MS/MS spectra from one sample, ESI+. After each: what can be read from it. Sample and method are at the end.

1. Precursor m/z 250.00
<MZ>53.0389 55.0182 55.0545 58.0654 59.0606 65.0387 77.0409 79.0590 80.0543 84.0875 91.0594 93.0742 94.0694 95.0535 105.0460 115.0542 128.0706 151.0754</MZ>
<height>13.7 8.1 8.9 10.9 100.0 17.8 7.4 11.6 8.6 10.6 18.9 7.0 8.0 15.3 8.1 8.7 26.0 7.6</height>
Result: Reads as inorganic or metal-containing ion. This scan alone may not settle the call. Confidence 0.78. Eluted at 7.0 min.

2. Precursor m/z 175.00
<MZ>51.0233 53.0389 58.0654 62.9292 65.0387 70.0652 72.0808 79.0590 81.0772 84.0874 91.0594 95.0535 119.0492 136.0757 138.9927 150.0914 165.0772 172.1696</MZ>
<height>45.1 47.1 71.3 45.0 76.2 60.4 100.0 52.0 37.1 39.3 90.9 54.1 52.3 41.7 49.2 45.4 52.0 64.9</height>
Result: Reads as inorganic or metal-containing ion. This scan alone may not settle the call. Confidence 0.78. Eluted at 7.0 min.

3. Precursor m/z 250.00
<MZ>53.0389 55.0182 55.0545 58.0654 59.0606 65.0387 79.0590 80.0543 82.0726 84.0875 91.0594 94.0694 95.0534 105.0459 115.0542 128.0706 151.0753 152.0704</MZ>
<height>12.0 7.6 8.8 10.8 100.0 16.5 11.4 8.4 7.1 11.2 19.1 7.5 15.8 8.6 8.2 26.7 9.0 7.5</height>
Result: Reads as inorganic or metal-containing ion. This scan alone may not settle the call. Confidence 0.78. Eluted at 7.0 min.

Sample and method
Organism listed for the study: Air samples (PM2.5)
Acquired on: Q Exactive HF-X
Preparation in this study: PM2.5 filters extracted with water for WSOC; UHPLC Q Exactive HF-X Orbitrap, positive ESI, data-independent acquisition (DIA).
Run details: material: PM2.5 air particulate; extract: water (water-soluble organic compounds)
Data set: MCOH LC-Orbitrap HRMS ESI+ WSOC Dataset
